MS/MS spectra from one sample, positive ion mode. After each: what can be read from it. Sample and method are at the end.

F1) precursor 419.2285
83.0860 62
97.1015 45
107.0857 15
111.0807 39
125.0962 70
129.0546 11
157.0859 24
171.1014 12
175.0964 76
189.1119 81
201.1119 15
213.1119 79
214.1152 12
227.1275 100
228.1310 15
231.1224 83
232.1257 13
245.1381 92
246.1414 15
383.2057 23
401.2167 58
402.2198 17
Tentative composition C20H35O9+. This ion alone may not settle the call. RT 225 s.
Peak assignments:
- 83.0860 = C6H11+
- 97.1015 = C7H13+
- 107.0857 = C8H11+
- 111.0807 = C7H11O+
- 125.0962 = C8H13O+
- 129.0546 = C6H9O3+
- 157.0859 = C8H13O3+
- 171.1014 = C9H15O3+
- 175.0964 = C8H15O4+
- 189.1119 = C9H17O4+
- 201.1119 = C10H17O4+
- 213.1119 = C11H17O4+
- 227.1275 = C12H19O4+
- 231.1224 = C11H19O5+
- 245.1381 = C12H21O5+
- 383.2057 = C20H31O7+ (2 H2O lost)
- 401.2167 = C20H33O8+ (H2O lost)

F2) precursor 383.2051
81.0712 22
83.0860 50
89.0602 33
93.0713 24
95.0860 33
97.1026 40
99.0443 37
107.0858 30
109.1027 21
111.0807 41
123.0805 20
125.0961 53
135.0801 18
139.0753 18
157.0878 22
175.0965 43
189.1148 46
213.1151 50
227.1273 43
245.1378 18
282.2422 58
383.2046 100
Tentative composition C20H31O7+. This ion alone may not settle the call. RT 226 s.
Peak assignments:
- 83.0860 = C6H11+
- 89.0602 = C4H9O2+
- 95.0860 = C7H11+
- 99.0443 = C5H7O2+
- 107.0858 = C8H11+
- 111.0807 = C7H11O+
- 123.0805 = C8H11O+
- 125.0961 = C8H13O+
- 135.0801 = C9H11O+
- 139.0753 = C8H11O2+
- 175.0965 = C8H15O4+
- 227.1273 = C12H19O4+
- 245.1378 = C12H21O5+
- 383.2046 = precursor

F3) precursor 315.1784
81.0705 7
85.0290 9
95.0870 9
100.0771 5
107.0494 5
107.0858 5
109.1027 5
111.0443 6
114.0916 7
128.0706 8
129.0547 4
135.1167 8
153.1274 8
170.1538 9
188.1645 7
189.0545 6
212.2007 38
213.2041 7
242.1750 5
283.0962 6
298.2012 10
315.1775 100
Low-mass fragments fit 153.1274 C10H17O+, 135.1167 C10H15+, 129.0547 C6H9O3+, 128.0706 C6H10NO2+, 114.0916 C6H12NO+, 111.0443 C6H7O2+, 107.0858 C8H11+, 107.0494 C7H7O+, 85.0290 C4H5O2+, 81.0705 C6H9+. RT 227 s.

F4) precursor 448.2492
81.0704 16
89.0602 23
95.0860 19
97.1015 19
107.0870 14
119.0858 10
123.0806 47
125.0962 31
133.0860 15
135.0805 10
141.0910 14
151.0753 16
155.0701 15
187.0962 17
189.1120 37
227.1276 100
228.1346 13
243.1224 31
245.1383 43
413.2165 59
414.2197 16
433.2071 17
Low-mass fragments fit 141.0910 C8H13O2+, 135.0805 C9H11O+, 125.0962 C8H13O+, 123.0806 C8H11O+, 119.0858 C9H11+, 97.1015 C7H13+, 95.0860 C7H11+, 89.0602 C4H9O2+, 81.0704 C6H9+. RT 227 s.

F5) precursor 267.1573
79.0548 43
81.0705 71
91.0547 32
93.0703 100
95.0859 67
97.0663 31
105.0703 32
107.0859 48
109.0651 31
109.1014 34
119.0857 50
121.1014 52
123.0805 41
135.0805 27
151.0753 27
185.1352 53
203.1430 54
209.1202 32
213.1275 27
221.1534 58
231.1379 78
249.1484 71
Losses from the precursor: CH2O2 to 221.1534. Low-mass fragments fit 135.0805 C9H11O+, 123.0805 C8H11O+, 121.1014 C9H13+, 119.0857 C9H11+, 109.1014 C8H13+, 95.0859 C7H11+, 81.0705 C6H9+. RT 227 s.

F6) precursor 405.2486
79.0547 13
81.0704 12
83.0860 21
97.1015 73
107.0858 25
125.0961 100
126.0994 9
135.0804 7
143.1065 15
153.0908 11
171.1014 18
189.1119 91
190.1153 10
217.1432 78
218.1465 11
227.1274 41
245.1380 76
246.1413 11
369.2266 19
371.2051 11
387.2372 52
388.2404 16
Tentative composition C20H37O8+. RT 228 s.
Peak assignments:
- 79.0547 = C6H7+
- 81.0704 = C6H9+
- 83.0860 = C6H11+
- 97.1015 = C7H13+
- 107.0858 = C8H11+
- 125.0961 = C8H13O+
- 135.0804 = C9H11O+
- 143.1065 = C8H15O2+
- 153.0908 = C9H13O2+
- 171.1014 = C9H15O3+
- 189.1119 = C9H17O4+
- 217.1432 = C11H21O4+
- 227.1274 = C12H19O4+
- 245.1380 = C12H21O5+
- 369.2266 = C20H33O6+ (2 H2O lost)
- 371.2051 = C19H31O7+ (CH6O lost)
- 387.2372 = C20H35O7+ (H2O lost)

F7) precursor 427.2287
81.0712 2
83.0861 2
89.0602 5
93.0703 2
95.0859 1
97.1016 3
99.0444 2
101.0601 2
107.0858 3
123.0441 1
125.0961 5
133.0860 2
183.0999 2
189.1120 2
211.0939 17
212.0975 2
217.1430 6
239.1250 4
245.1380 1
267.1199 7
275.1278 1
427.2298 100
Tentative composition C20H36NaO8+. RT 228 s.
Peak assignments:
- 83.0861 = C6H11+
- 89.0602 = C4H9O2+
- 93.0703 = C7H9+
- 95.0859 = C7H11+
- 97.1016 = C7H13+
- 99.0444 = C5H7O2+
- 101.0601 = C5H9O2+
- 107.0858 = C8H11+
- 123.0441 = C7H7O2+
- 125.0961 = C8H13O+
- 183.0999 = C8H16NaO3+
- 189.1120 = C9H17O4+
- 211.0939 = C9H16NaO4+
- 217.1430 = C11H21O4+
- 239.1250 = C11H20NaO4+
- 245.1380 = C12H21O5+
- 267.1199 = C12H20NaO5+
- 427.2298 = precursor

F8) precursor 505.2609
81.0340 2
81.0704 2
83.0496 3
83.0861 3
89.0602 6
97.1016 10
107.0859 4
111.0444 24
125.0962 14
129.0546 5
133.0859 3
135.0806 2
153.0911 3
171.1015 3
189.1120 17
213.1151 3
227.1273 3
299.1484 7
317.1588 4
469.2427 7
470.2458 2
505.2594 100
Low-mass fragments fit 135.0806 C9H11O+, 129.0546 C6H9O3+, 125.0962 C8H13O+, 111.0444 C6H7O2+, 107.0859 C8H11+, 97.1016 C7H13+, 89.0602 C4H9O2+, 83.0861 C6H11+, 83.0496 C5H7O+, 81.0704 C6H9+, 81.0340 C5H5O+. RT 228 s.

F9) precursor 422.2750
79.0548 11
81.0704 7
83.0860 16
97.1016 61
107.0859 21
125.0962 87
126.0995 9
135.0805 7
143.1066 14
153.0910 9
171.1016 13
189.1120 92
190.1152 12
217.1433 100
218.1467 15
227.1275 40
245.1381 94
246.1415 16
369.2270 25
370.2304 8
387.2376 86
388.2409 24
Tentative composition C20H40NO8+. RT 229 s.
Peak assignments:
- 79.0548 = C6H7+
- 81.0704 = C6H9+
- 83.0860 = C6H11+
- 97.1016 = C7H13+
- 107.0859 = C8H11+
- 125.0962 = C8H13O+
- 135.0805 = C9H11O+
- 143.1066 = C8H15O2+
- 153.0910 = C9H13O2+
- 171.1016 = C9H15O3+
- 189.1120 = C9H17O4+
- 217.1433 = C11H21O4+
- 227.1275 = C12H19O4+
- 245.1381 = C12H21O5+
- 369.2270 = C20H33O6+ (2 H2O + NH3 lost)
- 387.2376 = C20H35O7+ (H2O + NH3 lost)

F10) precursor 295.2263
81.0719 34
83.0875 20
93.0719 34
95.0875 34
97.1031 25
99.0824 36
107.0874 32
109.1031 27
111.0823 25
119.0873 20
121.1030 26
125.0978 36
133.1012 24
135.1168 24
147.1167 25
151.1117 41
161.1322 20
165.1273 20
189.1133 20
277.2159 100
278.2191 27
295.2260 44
The ion is C18H31O3+. This scan alone may not settle the call. Much of the strong signal is not assigned to this ion. RT 229 s.

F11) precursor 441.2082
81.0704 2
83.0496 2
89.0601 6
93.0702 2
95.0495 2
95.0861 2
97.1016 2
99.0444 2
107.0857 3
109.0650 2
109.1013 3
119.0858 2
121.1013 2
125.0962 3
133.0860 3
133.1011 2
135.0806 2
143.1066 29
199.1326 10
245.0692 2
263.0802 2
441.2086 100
Tentative composition C20H34NaO9+. RT 231 s.
Peak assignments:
- 81.0704 = C6H9+
- 83.0496 = C5H7O+
- 89.0601 = C4H9O2+
- 93.0702 = C7H9+
- 95.0495 = C6H7O+
- 95.0861 = C7H11+
- 97.1016 = C7H13+
- 99.0444 = C5H7O2+
- 107.0857 = C8H11+
- 109.0650 = C7H9O+
- 109.1013 = C8H13+
- 119.0858 = C9H11+
- 121.1013 = C9H13+
- 125.0962 = C8H13O+
- 135.0806 = C9H11O+
- 143.1066 = C8H15O2+
- 199.1326 = C11H19O3+
- 441.2086 = precursor

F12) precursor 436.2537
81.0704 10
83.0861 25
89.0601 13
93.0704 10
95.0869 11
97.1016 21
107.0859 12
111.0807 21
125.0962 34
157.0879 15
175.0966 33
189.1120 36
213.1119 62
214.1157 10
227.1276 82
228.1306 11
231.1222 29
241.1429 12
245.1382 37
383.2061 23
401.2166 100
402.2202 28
Tentative composition C20H38NO9+. RT 232 s.
Peak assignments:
- 81.0704 = C6H9+
- 83.0861 = C6H11+
- 89.0601 = C4H9O2+
- 93.0704 = C7H9+
- 97.1016 = C7H13+
- 107.0859 = C8H11+
- 111.0807 = C7H11O+
- 125.0962 = C8H13O+
- 157.0879 = C11H11N+•
- 175.0966 = C8H15O4+
- 189.1120 = C9H17O4+
- 213.1119 = C11H17O4+
- 227.1276 = C12H19O4+
- 231.1222 = C11H19O5+
- 241.1429 = C13H21O4+
- 245.1382 = C12H21O5+
- 383.2061 = C20H31O7+ (2 H2O + NH3 lost)
- 401.2166 = C20H33O8+ (H2O + NH3 lost)

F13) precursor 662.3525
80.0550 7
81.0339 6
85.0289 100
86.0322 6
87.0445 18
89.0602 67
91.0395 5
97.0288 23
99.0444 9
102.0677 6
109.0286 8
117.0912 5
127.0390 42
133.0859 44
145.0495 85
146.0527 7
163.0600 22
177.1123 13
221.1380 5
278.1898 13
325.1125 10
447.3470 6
Candidate ion formulas, none certain: C35H52NO11+ 0.45. Low-mass fragments fit 127.0390 C6H7O3+, 117.0912 C6H13O2+, 109.0286 C6H5O2+, 99.0444 C5H7O2+, 97.0288 C5H5O2+, 89.0602 C4H9O2+, 87.0445 C4H7O2+, 85.0289 C4H5O2+, 81.0339 C5H5O+. RT 232 s.

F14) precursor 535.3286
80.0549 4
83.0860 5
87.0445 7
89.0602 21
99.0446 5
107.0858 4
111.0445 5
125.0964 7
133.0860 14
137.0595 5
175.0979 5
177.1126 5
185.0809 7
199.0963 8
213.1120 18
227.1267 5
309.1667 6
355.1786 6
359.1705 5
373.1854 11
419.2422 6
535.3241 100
Low-mass fragments fit 125.0964 C8H13O+, 111.0445 C6H7O2+, 107.0858 C8H11+, 99.0446 C5H7O2+, 89.0602 C4H9O2+, 87.0445 C4H7O2+, 83.0860 C6H11+. RT 233 s.

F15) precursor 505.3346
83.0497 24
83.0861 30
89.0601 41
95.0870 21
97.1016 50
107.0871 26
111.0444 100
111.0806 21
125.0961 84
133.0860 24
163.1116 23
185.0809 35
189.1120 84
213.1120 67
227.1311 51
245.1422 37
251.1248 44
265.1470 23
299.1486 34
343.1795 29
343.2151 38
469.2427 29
Low-mass fragments fit 125.0961 C8H13O+, 111.0806 C7H11O+, 111.0444 C6H7O2+, 97.1016 C7H13+, 89.0601 C4H9O2+, 83.0861 C6H11+, 83.0497 C5H7O+. RT 234 s.

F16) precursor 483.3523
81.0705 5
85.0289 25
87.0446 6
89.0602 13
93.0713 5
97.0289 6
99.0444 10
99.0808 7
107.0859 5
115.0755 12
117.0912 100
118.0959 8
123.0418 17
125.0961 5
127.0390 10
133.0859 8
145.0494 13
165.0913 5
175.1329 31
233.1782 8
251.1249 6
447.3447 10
[M+H]+ of C24H50O9; best candidate, uncertain: PPG (8), CC(O)COC(C)COC(C)COC(C)COC(C)COC(C)COC(C)COC(C)CO. Class: Organooxygen compounds. This scan alone may not settle the call. RT 234 s.
Peak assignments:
- 81.0705 = C6H9+
- 85.0289 = C4H5O2+
- 87.0446 = C4H7O2+
- 89.0602 = C4H9O2+
- 97.0289 = C5H5O2+
- 99.0444 = C5H7O2+
- 99.0808 = C6H11O+
- 107.0859 = C8H11+
- 115.0755 = C6H11O2+
- 117.0912 = C6H13O2+
- 125.0961 = C8H13O+
- 127.0390 = C6H7O3+
- 145.0494 = C6H9O4+
- 165.0913 = C10H13O2+
- 175.1329 = C9H19O3+
Chance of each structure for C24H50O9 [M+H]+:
- PPG (8), CC(O)COC(C)COC(C)COC(C)COC(C)COC(C)COC(C)COC(C)CO 58%
- OCCCOCCCOCCCOCCCOCCCOCCCOCCCOCCCO 3%
- something else 39%

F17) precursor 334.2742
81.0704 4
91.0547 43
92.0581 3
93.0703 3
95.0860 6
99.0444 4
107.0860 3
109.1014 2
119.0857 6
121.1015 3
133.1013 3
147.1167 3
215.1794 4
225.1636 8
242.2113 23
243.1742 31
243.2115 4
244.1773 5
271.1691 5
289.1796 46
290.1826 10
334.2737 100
Likely formula C21H36NO2 ([M]+, ion C21H36NO2+). RT 235 s.

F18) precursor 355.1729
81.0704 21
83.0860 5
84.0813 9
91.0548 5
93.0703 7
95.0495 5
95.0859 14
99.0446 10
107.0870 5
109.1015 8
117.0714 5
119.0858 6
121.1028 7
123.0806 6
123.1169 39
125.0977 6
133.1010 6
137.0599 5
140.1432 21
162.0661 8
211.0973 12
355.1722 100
Low-mass fragments fit 140.1432 C9H18N+, 123.1169 C9H15+, 123.0806 C8H11O+, 119.0858 C9H11+, 109.1015 C8H13+, 99.0446 C5H7O2+, 95.0859 C7H11+, 95.0495 C6H7O+, 93.0703 C7H9+, 91.0548 C7H7+, 84.0813 C5H10N+, 83.0860 C6H11+, 81.0704 C6H9+. RT 236 s.

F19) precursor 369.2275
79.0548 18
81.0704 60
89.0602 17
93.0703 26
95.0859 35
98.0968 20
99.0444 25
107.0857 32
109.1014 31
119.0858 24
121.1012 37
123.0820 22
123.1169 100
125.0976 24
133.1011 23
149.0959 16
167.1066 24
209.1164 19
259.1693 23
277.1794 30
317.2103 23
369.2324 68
Low-mass fragments fit 123.1169 C9H15+, 121.1012 C9H13+, 119.0858 C9H11+, 109.1014 C8H13+, 107.0857 C8H11+, 99.0444 C5H7O2+, 98.0968 C6H12N+, 95.0859 C7H11+, 93.0703 C7H9+, 89.0602 C4H9O2+, 81.0704 C6H9+, 79.0548 C6H7+. RT 236 s.

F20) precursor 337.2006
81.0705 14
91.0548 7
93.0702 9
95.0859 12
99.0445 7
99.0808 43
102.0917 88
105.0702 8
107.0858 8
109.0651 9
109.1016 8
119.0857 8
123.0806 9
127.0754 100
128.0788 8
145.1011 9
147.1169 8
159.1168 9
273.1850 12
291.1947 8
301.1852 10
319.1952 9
Losses from the precursor: CH2O2 + H2O to 273.1850. Low-mass fragments fit 159.1168 C12H15+, 147.1169 C11H15+, 145.1011 C11H13+, 127.0754 C7H11O2+, 123.0806 C8H11O+, 119.0857 C9H11+, 109.1016 C8H13+, 109.0651 C7H9O+, 107.0858 C8H11+, 105.0702 C8H9+, 102.0917 C5H12NO+, 99.0808 C6H11O+, 99.0445 C5H7O2+, 95.0859 C7H11+, 93.0702 C7H9+, 91.0548 C7H7+, 81.0705 C6H9+. RT 236 s.

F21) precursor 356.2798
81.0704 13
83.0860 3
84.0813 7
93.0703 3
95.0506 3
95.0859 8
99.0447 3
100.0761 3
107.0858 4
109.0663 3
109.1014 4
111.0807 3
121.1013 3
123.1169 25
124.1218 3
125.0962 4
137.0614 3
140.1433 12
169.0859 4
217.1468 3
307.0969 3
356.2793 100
Tentative composition C20H38NO4+. This scan alone may not settle the call. RT 236 s.
Peak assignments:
- 81.0704 = C6H9+
- 83.0860 = C6H11+
- 93.0703 = C7H9+
- 95.0859 = C7H11+
- 99.0447 = C5H7O2+
- 107.0858 = C8H11+
- 109.1014 = C8H13+
- 111.0807 = C7H11O+
- 121.1013 = C9H13+
- 123.1169 = C9H15+
- 125.0962 = C8H13O+
- 169.0859 = C9H13O3+
- 356.2793 = precursor

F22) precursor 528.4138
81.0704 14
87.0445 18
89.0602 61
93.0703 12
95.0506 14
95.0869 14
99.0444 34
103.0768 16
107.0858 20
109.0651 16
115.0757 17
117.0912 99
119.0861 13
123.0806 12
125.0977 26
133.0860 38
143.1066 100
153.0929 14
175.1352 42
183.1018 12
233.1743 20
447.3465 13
Low-mass fragments fit 123.0806 C8H11O+, 119.0861 C9H11+, 117.0912 C6H13O2+, 115.0757 C6H11O2+, 109.0651 C7H9O+, 107.0858 C8H11+, 99.0444 C5H7O2+, 93.0703 C7H9+, 89.0602 C4H9O2+, 87.0445 C4H7O2+, 81.0704 C6H9+. RT 237 s.

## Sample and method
Listed for the study as a whole: Homo sapiens, environmental samples
MS platform: Orbitrap (Q-Exactive)
Preparation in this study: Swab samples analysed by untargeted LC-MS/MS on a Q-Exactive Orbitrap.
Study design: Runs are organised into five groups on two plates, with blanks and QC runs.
Sample: material: swab
Accession: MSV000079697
